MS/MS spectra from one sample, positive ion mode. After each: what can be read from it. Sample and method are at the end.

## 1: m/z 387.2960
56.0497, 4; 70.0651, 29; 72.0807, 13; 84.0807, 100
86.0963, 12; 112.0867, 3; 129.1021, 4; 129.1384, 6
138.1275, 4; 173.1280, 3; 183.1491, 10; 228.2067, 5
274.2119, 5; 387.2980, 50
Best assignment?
Likely formula C19H38N4O4 ([M+H]+, ion C19H39N4O4+). Likely class: Carboxylic acids and derivatives. Estimated probability 0.86. Elutes at 3.2 min.
Peak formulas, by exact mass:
m/z 70.0651 C4H8N+
m/z 72.0807 C4H10N+
m/z 84.0807 C5H10N+
m/z 86.0963 C5H12N+
m/z 129.1021 C6H13N2O+
m/z 129.1384 C7H17N2+
m/z 183.1491 C10H19N2O+
m/z 228.2067 C12H26N3O+
m/z 274.2119 C13H28N3O3+
m/z 387.2980 C19H39N4O4+ (precursor)
Structure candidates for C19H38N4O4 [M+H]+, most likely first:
CCC(C)C(NC(=O)C(NC(=O)C(N)CCCCN(C)C)C(C)C)C(=O)O (in silico) 0.05
CC(C)CC(NC(=O)C(NC(=O)C(N)CCCCN(C)C)C(C)C)C(=O)O (in silico) 0.05
other 0.90

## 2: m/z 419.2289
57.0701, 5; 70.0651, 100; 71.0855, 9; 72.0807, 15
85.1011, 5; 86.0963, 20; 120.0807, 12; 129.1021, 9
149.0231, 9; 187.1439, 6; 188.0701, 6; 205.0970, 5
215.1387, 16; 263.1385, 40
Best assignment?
Best ion formula, uncertain: C21H31N4O5+. Estimated probability 0.68. Elutes at 4.1 min.
Peak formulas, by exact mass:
m/z 57.0701 C4H9+
m/z 70.0651 C4H8N+
m/z 71.0855 C5H11+
m/z 72.0807 C4H10N+
m/z 85.1011 C6H13+
m/z 86.0963 C5H12N+
m/z 120.0807 C8H10N+
m/z 129.1021 C6H13N2O+
m/z 149.0231 C8H5O3+
m/z 187.1439 C9H19N2O2+
m/z 188.0701 C11H10NO2+
m/z 205.0970 C11H13N2O2+
m/z 215.1387 C10H19N2O3+
m/z 263.1385 C14H19N2O3+
Structure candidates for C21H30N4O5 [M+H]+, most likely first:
CC(C)C(NC(=O)CN)C(=O)N1CCCC1C(=O)NC(Cc1ccccc1)C(=O)O (in silico) 0.20
other 0.80

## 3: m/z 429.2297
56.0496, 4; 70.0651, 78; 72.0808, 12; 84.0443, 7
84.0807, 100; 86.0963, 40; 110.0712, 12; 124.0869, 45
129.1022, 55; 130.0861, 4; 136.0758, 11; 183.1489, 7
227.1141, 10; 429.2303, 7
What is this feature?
Fragments with one fitting formula: 136.0758 C8H10NO+, 129.1022 C6H13N2O+, 124.0869 C6H10N3+, 110.0712 C5H8N3+, 86.0963 C5H12N+, 84.0807 C5H10N+, 84.0443 C4H6NO+, 72.0808 C4H10N+, 70.0651 C4H8N+. Formula: undetermined. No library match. Elutes at 3.1 min.

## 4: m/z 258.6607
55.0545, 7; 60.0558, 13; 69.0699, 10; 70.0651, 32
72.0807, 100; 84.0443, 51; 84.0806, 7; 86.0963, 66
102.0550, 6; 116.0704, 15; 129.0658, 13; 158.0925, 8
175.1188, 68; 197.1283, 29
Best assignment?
Fragments with one fitting formula: 55.0545 C4H7+. Formula: undetermined. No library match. Elutes at 2.6 min.

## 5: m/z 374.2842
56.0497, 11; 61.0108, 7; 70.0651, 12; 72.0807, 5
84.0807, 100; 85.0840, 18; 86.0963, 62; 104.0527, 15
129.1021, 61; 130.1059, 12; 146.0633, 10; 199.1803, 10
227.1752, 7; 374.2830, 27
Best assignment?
Tentatively Lys-Ile-Leu, CCC(C)C(NC(=O)C(N)CCCCN)C(=O)NC(CC(C)C)C(=O)O or a related isomer (C18H36N4O4, [M+H]+). Likely class: Polypeptides. The selected precursor is its M+1 isotope peak. Estimated probability 0.51. Elutes at 3.5 min.

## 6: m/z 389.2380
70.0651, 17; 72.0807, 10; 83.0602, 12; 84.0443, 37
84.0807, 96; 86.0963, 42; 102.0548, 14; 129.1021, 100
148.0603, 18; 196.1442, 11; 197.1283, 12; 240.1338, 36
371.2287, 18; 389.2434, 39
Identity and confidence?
Tentatively glutamylleucyllysine, CC(C)CC(NC(=O)C(N)CCC(=O)O)C(=O)NC(CCCCN)C(=O)O or a related isomer (C17H32N4O6, [M+H]+). Likely class: Polypeptides. Estimated probability 0.52. Elutes at 1.6 min.
Peak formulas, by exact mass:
m/z 70.0651 C4H8N+
m/z 72.0807 C4H10N+
m/z 83.0602 C4H7N2+
m/z 84.0443 C4H6NO+
m/z 84.0807 C5H10N+
m/z 86.0963 C5H12N+
m/z 102.0548 C4H8NO2+
m/z 129.1021 C6H13N2O+
m/z 148.0603 C5H10NO4+
m/z 196.1442 C10H18N3O+
m/z 197.1283 C10H17N2O2+
m/z 240.1338 C11H18N3O3+
m/z 371.2287 C17H31N4O5+ loss of H2O
m/z 389.2434 C17H33N4O6+ (precursor)
Structure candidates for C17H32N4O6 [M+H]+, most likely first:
glutamylleucyllysine, CC(C)CC(NC(=O)C(N)CCC(=O)O)C(=O)NC(CCCCN)C(=O)O 0.21
leucylglutamyllysine, CC(C)CC(N)C(=O)NC(CCC(=O)O)C(=O)NC(CCCCN)C(=O)O 0.09
glutamylisoleucyllysine, CCC(C)C(NC(=O)C(N)CCC(=O)O)C(=O)NC(CCCCN)C(=O)O 0.06
IEK, CCC(C)C(N)C(=O)NC(CCC(=O)O)C(=O)NC(CCCCN)C(=O)O 0.04
other 0.60

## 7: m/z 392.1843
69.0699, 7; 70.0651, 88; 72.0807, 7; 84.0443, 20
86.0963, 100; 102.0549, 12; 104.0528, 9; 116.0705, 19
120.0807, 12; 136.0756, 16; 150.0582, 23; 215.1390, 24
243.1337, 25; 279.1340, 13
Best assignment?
Likely formula C16H29N3O6S ([M+H]+, ion C16H30N3O6S+). Estimated probability 0.87. Elutes at 3.6 min.
Peak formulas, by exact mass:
m/z 69.0699 C5H9+
m/z 70.0651 C4H8N+
m/z 72.0807 C4H10N+
m/z 84.0443 C4H6NO+
m/z 86.0963 C5H12N+
m/z 102.0549 C4H8NO2+
m/z 104.0528 C4H10NS+
m/z 116.0705 C5H10NO2+
m/z 120.0807 C8H10N+
m/z 136.0756 C8H10NO+
m/z 150.0582 C5H12NO2S+
m/z 215.1390 C10H19N2O3+
m/z 243.1337 C11H19N2O4+
m/z 279.1340 C14H19N2O4+
Structure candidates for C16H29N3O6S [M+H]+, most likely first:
Ile-Glu-Met, CCC(C)C(N)C(=O)NC(CCC(=O)O)C(=O)NC(CCSC)C(=O)O 0.47
other 0.53

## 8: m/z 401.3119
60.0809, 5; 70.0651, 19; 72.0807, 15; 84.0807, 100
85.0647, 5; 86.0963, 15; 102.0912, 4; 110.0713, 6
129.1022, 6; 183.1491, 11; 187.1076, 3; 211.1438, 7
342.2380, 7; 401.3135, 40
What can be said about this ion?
Best ion formula, uncertain: C20H41N4O4+. Estimated probability 0.74. Elutes at 3.1 min.
Peak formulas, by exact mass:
m/z 60.0809 C3H10N+
m/z 70.0651 C4H8N+
m/z 72.0807 C4H10N+
m/z 84.0807 C5H10N+
m/z 85.0647 C5H9O+
m/z 86.0963 C5H12N+
m/z 102.0912 C5H12NO+
m/z 110.0713 C5H8N3+
m/z 129.1022 C6H13N2O+
m/z 183.1491 C10H19N2O+
m/z 211.1438 C11H19N2O2+
m/z 342.2380 C17H32N3O4+ loss of C3H9N
m/z 401.3135 C20H41N4O4+ (precursor)

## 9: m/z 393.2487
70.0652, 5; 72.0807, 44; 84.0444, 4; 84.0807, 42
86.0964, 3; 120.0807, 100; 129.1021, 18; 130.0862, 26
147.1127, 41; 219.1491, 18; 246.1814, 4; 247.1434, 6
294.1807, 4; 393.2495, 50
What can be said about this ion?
Tentatively valylphenylalanyllysine, CC(C)C(N)C(=O)NC(Cc1ccccc1)C(=O)NC(CCCCN)C(=O)O or a related isomer (C20H32N4O4, [M+H]+). Estimated probability 0.69. Elutes at 1.7 min.
Peak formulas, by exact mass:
m/z 70.0652 C4H8N+
m/z 72.0807 C4H10N+
m/z 84.0807 C5H10N+
m/z 120.0807 C8H10N+
m/z 129.1021 C6H13N2O+
m/z 130.0862 C6H12NO2+
m/z 147.1127 C6H15N2O2+
m/z 219.1491 C13H19N2O+
m/z 247.1434 C14H19N2O2+
m/z 294.1807 C15H24N3O3+ loss of C5H9NO
m/z 393.2495 C20H33N4O4+ (precursor)
Structure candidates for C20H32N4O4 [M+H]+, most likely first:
valylphenylalanyllysine, CC(C)C(N)C(=O)NC(Cc1ccccc1)C(=O)NC(CCCCN)C(=O)O 0.69
other 0.31

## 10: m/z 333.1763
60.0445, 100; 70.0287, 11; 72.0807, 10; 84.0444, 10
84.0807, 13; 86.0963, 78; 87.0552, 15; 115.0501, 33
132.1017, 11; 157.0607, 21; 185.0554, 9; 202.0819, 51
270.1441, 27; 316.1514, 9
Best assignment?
Tentatively Ser-Asn-Ile, CCC(C)C(NC(=O)C(CC(N)=O)NC(=O)C(N)CO)C(=O)O or a related isomer (C13H24N4O6, [M+H]+). Estimated probability 0.51. Elutes at 2.3 min.
Peak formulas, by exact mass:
m/z 60.0445 C2H6NO+
m/z 70.0287 C3H4NO+
m/z 72.0807 C4H10N+
m/z 84.0444 C4H6NO+
m/z 84.0807 C5H10N+
m/z 86.0963 C5H12N+
m/z 87.0552 C3H7N2O+
m/z 115.0501 C4H7N2O2+
m/z 132.1017 C6H14NO2+
m/z 157.0607 C6H9N2O3+
m/z 185.0554 C7H9N2O4+
m/z 202.0819 C7H12N3O4+
m/z 270.1441 C12H20N3O4+ loss of CH5NO2
Structure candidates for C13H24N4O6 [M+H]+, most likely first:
Ser-Asn-Ile, CCC(C)C(NC(=O)C(CC(N)=O)NC(=O)C(N)CO)C(=O)O 0.19
Ser-Asn-Leu, CC(C)CC(NC(=O)C(CC(N)=O)NC(=O)C(N)CO)C(=O)O 0.04
other 0.77

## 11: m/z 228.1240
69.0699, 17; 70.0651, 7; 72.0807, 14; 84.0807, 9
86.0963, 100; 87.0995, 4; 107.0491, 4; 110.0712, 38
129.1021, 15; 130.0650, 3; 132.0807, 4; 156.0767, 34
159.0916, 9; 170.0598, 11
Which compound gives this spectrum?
Fragments with one fitting formula: 159.0916 C10H11N2+, 86.0963 C5H12N+, 84.0807 C5H10N+, 72.0807 C4H10N+, 70.0651 C4H8N+, 69.0699 C5H9+. Formula: undetermined. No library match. Elutes at 3.2 min.

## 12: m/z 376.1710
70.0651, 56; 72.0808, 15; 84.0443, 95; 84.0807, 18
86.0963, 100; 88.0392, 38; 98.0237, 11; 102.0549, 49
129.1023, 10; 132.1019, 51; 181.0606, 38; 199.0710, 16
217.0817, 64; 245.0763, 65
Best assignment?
Tentatively Asp-Glu-Leu, CC(C)CC(NC(=O)C(CCC(=O)O)NC(=O)C(N)CC(=O)O)C(=O)O or a related isomer (C15H25N3O8, [M+H]+). Estimated probability 0.50. Elutes at 3.1 min.
Peak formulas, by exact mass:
m/z 70.0651 C4H8N+
m/z 72.0808 C4H10N+
m/z 84.0443 C4H6NO+
m/z 84.0807 C5H10N+
m/z 86.0963 C5H12N+
m/z 88.0392 C3H6NO2+
m/z 98.0237 C4H4NO2+
m/z 102.0549 C4H8NO2+
m/z 129.1023 C6H13N2O+
m/z 132.1019 C6H14NO2+
m/z 181.0606 C8H9N2O3+
m/z 199.0710 C8H11N2O4+
m/z 217.0817 C8H13N2O5+
m/z 245.0763 C9H13N2O6+
Structure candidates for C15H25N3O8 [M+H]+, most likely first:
Asp-Glu-Ile, CCC(C)C(NC(=O)C(CCC(=O)O)NC(=O)C(N)CC(=O)O)C(=O)O 0.09
Asp-Glu-Leu, CC(C)CC(NC(=O)C(CCC(=O)O)NC(=O)C(N)CC(=O)O)C(=O)O 0.08
other 0.83

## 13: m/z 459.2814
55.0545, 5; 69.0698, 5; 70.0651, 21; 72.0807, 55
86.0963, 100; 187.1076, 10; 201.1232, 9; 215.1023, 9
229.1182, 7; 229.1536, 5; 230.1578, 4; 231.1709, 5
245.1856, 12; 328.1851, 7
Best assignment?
Tentatively CCC(C)C(N)C(=O)NC(CC(C)C)C(=O)NC(CC(=O)O)C(=O)NC(C(=O)O)C(C)C or a related isomer (C21H38N4O7, [M+H]+). Estimated probability 0.52. Elutes at 4.3 min.
Peak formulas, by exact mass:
m/z 55.0545 C4H7+
m/z 69.0698 C5H9+
m/z 70.0651 C4H8N+
m/z 72.0807 C4H10N+
m/z 86.0963 C5H12N+
m/z 187.1076 C8H15N2O3+
m/z 201.1232 C9H17N2O3+
m/z 215.1023 C9H15N2O4+
m/z 229.1182 C10H17N2O4+
m/z 229.1536 C11H21N2O3+
m/z 231.1709 C11H23N2O3+
m/z 245.1856 C12H25N2O3+

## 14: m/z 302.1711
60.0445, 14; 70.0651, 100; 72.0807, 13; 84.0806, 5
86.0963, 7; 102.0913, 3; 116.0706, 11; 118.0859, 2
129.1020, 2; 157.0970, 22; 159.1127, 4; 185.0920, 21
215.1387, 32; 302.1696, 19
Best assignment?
Likely Ser-Pro-Val, CC(C)C(NC(=O)C1CCCN1C(=O)C(N)CO)C(=O)O or a close isomer (C13H23N3O5, [M+H]+). Likely class: Carboxylic acids and derivatives. Estimated probability 0.73. Elutes at 2.1 min.
Peak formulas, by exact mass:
m/z 60.0445 C2H6NO+
m/z 70.0651 C4H8N+
m/z 72.0807 C4H10N+
m/z 84.0806 C5H10N+
m/z 86.0963 C5H12N+
m/z 116.0706 C5H10NO2+
m/z 157.0970 C7H13N2O2+
m/z 185.0920 C8H13N2O3+
m/z 215.1387 C10H19N2O3+ loss of C3H5NO2
m/z 302.1696 C13H24N3O5+ (precursor)
Structure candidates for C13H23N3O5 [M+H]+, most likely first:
Ser-Pro-Val, CC(C)C(NC(=O)C1CCCN1C(=O)C(N)CO)C(=O)O 0.73
other 0.27

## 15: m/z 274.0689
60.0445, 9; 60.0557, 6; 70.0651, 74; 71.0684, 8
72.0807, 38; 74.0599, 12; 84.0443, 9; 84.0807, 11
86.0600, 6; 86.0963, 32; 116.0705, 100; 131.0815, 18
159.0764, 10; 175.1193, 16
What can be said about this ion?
Tentatively Methyl 2-acetamido-2-deoxy-glucopyranoside, COC1OC(CO)C(O)C(O)C1NC(C)=O or a related isomer (C9H17NO6, [M+K]+). Another ion of the same compound would help confirm this. Estimated probability 0.61. Elutes at 1.1 min.
Peak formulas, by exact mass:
m/z 60.0445 C2H6NO+
m/z 70.0651 C4H8N+
m/z 72.0807 C4H10N+
m/z 74.0599 C3H8NO+
m/z 84.0443 C4H6NO+
m/z 84.0807 C5H10N+
m/z 86.0600 C4H8NO+
m/z 86.0963 C5H12N+
m/z 116.0705 C5H10NO2+

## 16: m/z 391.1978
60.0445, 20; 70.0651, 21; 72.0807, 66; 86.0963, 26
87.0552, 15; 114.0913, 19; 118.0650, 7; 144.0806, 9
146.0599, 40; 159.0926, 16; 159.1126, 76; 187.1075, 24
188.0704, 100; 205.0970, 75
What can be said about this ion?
Tentatively CC(C)C(NC(=O)C(N)CO)C(=O)NC(Cc1c[nH]c2ccccc12)C(=O)O or a related isomer (C19H26N4O5, [M+H]+). Estimated probability 0.52. Elutes at 3.9 min.
Peak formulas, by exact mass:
m/z 60.0445 C2H6NO+
m/z 70.0651 C4H8N+
m/z 72.0807 C4H10N+
m/z 86.0963 C5H12N+
m/z 87.0552 C3H7N2O+
m/z 114.0913 C6H12NO+
m/z 118.0650 C8H8N+
m/z 144.0806 C10H10N+
m/z 146.0599 C9H8NO+
m/z 159.1126 C7H15N2O2+
m/z 187.1075 C8H15N2O3+
m/z 188.0704 C11H10NO2+
m/z 205.0970 C11H13N2O2+
Structure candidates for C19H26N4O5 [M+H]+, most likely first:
CC(C)C(N)C(=O)NC(CO)C(=O)NC(Cc1c[nH]c2ccccc12)C(=O)O 0.21
CC(C)C(NC(=O)C(N)CO)C(=O)NC(Cc1c[nH]c2ccccc12)C(=O)O 0.03
other 0.76

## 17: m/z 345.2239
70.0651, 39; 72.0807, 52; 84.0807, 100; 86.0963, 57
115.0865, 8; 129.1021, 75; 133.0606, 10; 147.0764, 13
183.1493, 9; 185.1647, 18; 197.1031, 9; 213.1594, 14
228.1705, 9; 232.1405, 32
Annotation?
Fragments with one fitting formula: 129.1021 C6H13N2O+, 115.0865 C5H11N2O+, 86.0963 C5H12N+, 84.0807 C5H10N+, 72.0807 C4H10N+, 70.0651 C4H8N+. Tentative formulas, best first: C14H29N6O4+ (score 0.17, explains 100%). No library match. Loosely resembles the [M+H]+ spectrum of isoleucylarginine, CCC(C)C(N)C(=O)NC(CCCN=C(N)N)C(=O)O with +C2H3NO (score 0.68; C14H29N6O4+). Elutes at 1.3 min.

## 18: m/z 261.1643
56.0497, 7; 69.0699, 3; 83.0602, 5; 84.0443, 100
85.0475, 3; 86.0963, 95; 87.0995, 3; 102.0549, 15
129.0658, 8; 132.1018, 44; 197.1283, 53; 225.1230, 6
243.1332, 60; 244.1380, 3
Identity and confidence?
Best ion formula, uncertain: C11H22N3O4+. The selected precursor is its M+1 isotope peak. Estimated probability 0.72. Elutes at 2.2 min.

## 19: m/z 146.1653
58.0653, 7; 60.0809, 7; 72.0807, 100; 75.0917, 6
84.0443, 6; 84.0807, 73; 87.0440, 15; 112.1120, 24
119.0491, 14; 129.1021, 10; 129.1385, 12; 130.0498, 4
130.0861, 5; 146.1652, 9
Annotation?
Likely spermidine, NCCCCNCCCN (C7H19N3, [M+H]+). Some main peaks are unassigned, so the spectrum may be mixed. Elutes at 1.0 min.

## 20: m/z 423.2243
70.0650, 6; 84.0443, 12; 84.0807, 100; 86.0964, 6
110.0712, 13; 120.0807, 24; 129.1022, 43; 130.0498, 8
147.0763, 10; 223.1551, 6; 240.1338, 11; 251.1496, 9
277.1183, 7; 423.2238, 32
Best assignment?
Tentatively glutamylphenylalanyllysine, NCCCCC(NC(=O)C(Cc1ccccc1)NC(=O)C(N)CCC(=O)O)C(=O)O or a related isomer (C20H30N4O6, [M+H]+). Estimated probability 0.54. Elutes at 2.0 min.
Peak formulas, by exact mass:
m/z 70.0650 C4H8N+
m/z 84.0443 C4H6NO+
m/z 84.0807 C5H10N+
m/z 86.0964 C5H12N+
m/z 110.0712 C5H8N3+
m/z 120.0807 C8H10N+
m/z 129.1022 C6H13N2O+
m/z 130.0498 C5H8NO3+
m/z 147.0763 C5H11N2O3+
m/z 223.1551 C11H19N4O+
m/z 240.1338 C11H18N3O3+
m/z 277.1183 C14H17N2O4+
m/z 423.2238 C20H31N4O6+ (precursor)
Structure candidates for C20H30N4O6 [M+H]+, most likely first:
glutamylphenylalanyllysine, NCCCCC(NC(=O)C(Cc1ccccc1)NC(=O)C(N)CCC(=O)O)C(=O)O 0.54
Lys-Glu-Phe, NCCCCC(N)C(=O)NC(CCC(=O)O)C(=O)NC(Cc1ccccc1)C(=O)O 0.07
Glu-Lys-Phe, NCCCCC(NC(=O)C(N)CCC(=O)O)C(=O)NC(Cc1ccccc1)C(=O)O 0.04
other 0.35

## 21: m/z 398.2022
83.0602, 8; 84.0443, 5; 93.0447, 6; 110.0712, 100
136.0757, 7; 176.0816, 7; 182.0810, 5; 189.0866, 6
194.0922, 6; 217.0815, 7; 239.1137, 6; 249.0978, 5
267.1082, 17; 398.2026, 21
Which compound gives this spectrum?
Likely formula C17H27N5O6 ([M+H]+, ion C17H28N5O6+). Likely class: Polypeptides. Estimated probability 0.99. Elutes at 1.5 min.
Peak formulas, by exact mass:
m/z 83.0602 C4H7N2+
m/z 84.0443 C4H6NO+
m/z 93.0447 C5H5N2+
m/z 110.0712 C5H8N3+
m/z 136.0757 C8H10NO+
m/z 176.0816 C9H10N3O+
m/z 182.0810 C9H12NO3+
m/z 189.0866 C7H13N2O4+
m/z 194.0922 C9H12N3O2+
m/z 217.0815 C8H13N2O5+
m/z 239.1137 C10H15N4O3+
m/z 249.0978 C11H13N4O3+
m/z 267.1082 C11H15N4O4+
m/z 398.2026 C17H28N5O6+ (precursor)
Structure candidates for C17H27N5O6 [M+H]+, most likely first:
CCC(C)C(NC(=O)C(CCC(=O)O)NC(=O)C(N)Cc1cnc[nH]1)C(=O)O 0.08
CC(C)CC(NC(=O)C(CCC(=O)O)NC(=O)C(N)Cc1cnc[nH]1)C(=O)O 0.06
other 0.86

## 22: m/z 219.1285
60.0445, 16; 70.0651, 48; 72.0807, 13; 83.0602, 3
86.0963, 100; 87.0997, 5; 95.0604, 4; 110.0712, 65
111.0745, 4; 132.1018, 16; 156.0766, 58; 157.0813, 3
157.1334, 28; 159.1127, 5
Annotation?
Fragments with one fitting formula: 157.1334 C8H17N2O+, 86.0963 C5H12N+, 72.0807 C4H10N+, 70.0651 C4H8N+, 60.0445 C2H6NO+. Formula: undetermined. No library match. Elutes at 2.8 min.

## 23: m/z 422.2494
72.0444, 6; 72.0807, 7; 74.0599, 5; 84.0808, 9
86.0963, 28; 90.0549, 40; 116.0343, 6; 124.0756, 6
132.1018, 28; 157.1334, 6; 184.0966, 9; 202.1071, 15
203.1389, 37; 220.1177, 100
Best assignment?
Best ion formula, uncertain: C18H36N3O8+. This spectrum alone may not be enough to confirm it. Estimated probability 0.52. Elutes at 2.4 min.
Peak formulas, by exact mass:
m/z 72.0444 C3H6NO+
m/z 72.0807 C4H10N+
m/z 74.0599 C3H8NO+
m/z 84.0808 C5H10N+
m/z 86.0963 C5H12N+
m/z 90.0549 C3H8NO2+
m/z 116.0343 C4H6NO3+
m/z 124.0756 C7H10NO+
m/z 132.1018 C6H14NO2+
m/z 157.1334 C8H17N2O+
m/z 184.0966 C9H14NO3+
m/z 202.1071 C9H16NO4+
m/z 203.1389 C9H19N2O3+
m/z 220.1177 C9H18NO5+

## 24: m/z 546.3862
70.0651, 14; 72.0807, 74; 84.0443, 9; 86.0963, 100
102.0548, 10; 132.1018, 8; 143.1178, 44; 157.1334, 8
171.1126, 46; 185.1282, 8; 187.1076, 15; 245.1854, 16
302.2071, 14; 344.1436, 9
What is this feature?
Fragments with one fitting formula: 171.1126 C8H15N2O2+, 157.1334 C8H17N2O+, 143.1178 C7H15N2O+, 132.1018 C6H14NO2+, 102.0548 C4H8NO2+, 86.0963 C5H12N+, 84.0443 C4H6NO+, 72.0807 C4H10N+, 70.0651 C4H8N+. Formula: undetermined. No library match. Elutes at 3.7 min.

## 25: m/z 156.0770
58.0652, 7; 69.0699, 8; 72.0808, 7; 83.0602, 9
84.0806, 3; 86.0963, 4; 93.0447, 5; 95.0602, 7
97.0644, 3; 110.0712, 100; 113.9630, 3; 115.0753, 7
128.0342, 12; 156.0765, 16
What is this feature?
Likely histidine, NC(Cc1c[nH]cn1)C(=O)O (C6H9N3O2, [M+H]+). Likely class: Carboxylic acids and derivatives. Estimated probability 0.86. Elutes at 1.0 min.
Peak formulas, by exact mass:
m/z 58.0652 C3H8N+ loss of C3H2N2O2
m/z 69.0699 C5H9+ loss of CHN3O2
m/z 72.0808 C4H10N+ loss of C2N2O2
m/z 83.0602 C4H7N2+ (piece *Cc1c[nH]cn1)
m/z 93.0447 C5H5N2+ loss of CH5NO2
m/z 95.0602 C5H7N2+ loss of CH3NO2
m/z 110.0712 C5H8N3+ histidine immonium
m/z 156.0765 C6H10N3O2+ (precursor)
Structure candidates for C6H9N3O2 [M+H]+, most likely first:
histidine, NC(Cc1c[nH]cn1)C(=O)O 0.86
other 0.14

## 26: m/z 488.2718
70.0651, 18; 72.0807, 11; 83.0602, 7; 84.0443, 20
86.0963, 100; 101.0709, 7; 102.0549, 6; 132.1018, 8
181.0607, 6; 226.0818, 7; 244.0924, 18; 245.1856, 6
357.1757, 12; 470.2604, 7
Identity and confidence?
Best ion formula, uncertain: C21H38N5O8+. Estimated probability 0.61. Elutes at 4.1 min.
Peak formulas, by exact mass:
m/z 70.0651 C4H8N+
m/z 72.0807 C4H10N+
m/z 83.0602 C4H7N2+
m/z 84.0443 C4H6NO+
m/z 86.0963 C5H12N+
m/z 101.0709 C4H9N2O+
m/z 102.0549 C4H8NO2+
m/z 132.1018 C6H14NO2+
m/z 181.0607 C8H9N2O3+
m/z 226.0818 C9H12N3O4+
m/z 244.0924 C9H14N3O5+
m/z 245.1856 C12H25N2O3+
m/z 357.1757 C15H25N4O6+
m/z 470.2604 C21H36N5O7+ loss of H2O

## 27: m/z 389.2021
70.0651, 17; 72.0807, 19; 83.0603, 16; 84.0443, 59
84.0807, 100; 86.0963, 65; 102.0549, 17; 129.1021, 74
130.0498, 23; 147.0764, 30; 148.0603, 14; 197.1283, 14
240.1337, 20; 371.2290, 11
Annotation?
Best ion formula, uncertain: C16H29N4O7+. Another ion of the same compound would help confirm this. Estimated probability 0.51. Elutes at 1.4 min.
Peak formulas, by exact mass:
m/z 70.0651 C4H8N+
m/z 72.0807 C4H10N+
m/z 83.0603 C4H7N2+
m/z 84.0443 C4H6NO+
m/z 84.0807 C5H10N+
m/z 86.0963 C5H12N+
m/z 102.0549 C4H8NO2+
m/z 129.1021 C6H13N2O+
m/z 130.0498 C5H8NO3+
m/z 147.0764 C5H11N2O3+
m/z 148.0603 C5H10NO4+
m/z 197.1283 C10H17N2O2+
m/z 240.1337 C11H18N3O3+

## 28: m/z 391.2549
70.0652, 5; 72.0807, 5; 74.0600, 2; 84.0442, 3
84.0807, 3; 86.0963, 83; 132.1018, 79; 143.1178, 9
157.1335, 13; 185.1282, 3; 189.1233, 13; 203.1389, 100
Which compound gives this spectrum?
Tentative formulas, best first: C17H35N4O6+ (score 0.89, explains 96%). Top candidate: [M+H]+ of C17H34N4O6. If C17H35N4O6+: fragment formulas: 203.1389 C9H19N2O3+, 189.1233 C8H17N2O3+, 157.1335 C8H17N2O+, 143.1178 C7H15N2O+, 132.1018 C6H14NO2+, 86.0963 C5H12N+, 72.0807 C4H10N+, 70.0652 C4H8N+. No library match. Elutes at 2.4 min.

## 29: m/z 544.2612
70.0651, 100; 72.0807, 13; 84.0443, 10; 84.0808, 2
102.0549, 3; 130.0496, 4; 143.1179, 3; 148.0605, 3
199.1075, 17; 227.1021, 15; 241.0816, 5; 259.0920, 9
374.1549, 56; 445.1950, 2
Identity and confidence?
Tentatively CC(NC(=O)C(N)C(C)C)C(=O)N1CCCC1C(=O)NC(CCC(=O)O)C(=O)NC(CCC(=O)O)C(=O)O or a related isomer (C23H37N5O10, [M+H]+). Estimated probability 0.62. Elutes at 2.7 min.
Peak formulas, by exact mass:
m/z 70.0651 C4H8N+
m/z 72.0807 C4H10N+
m/z 84.0443 C4H6NO+
m/z 130.0496 C5H8NO3+
m/z 199.1075 C9H15N2O3+
m/z 227.1021 C10H15N2O4+
m/z 241.0816 C10H13N2O5+
m/z 259.0920 C10H15N2O6+
m/z 374.1549 C15H24N3O8+
Structure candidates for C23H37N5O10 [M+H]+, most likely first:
CC(NC(=O)C(N)C(C)C)C(=O)N1CCCC1C(=O)NC(CCC(=O)O)C(=O)NC(CCC(=O)O)C(=O)O 0.62
CC(N)C(=O)NC(C(=O)N1CCCC1C(=O)NC(CCC(=O)O)C(=O)NC(CCC(=O)O)C(=O)O)C(C)C (in silico) 0.05
other 0.33

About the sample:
Source: Mus musculus
Acquired on: Q Exactive
Dataset: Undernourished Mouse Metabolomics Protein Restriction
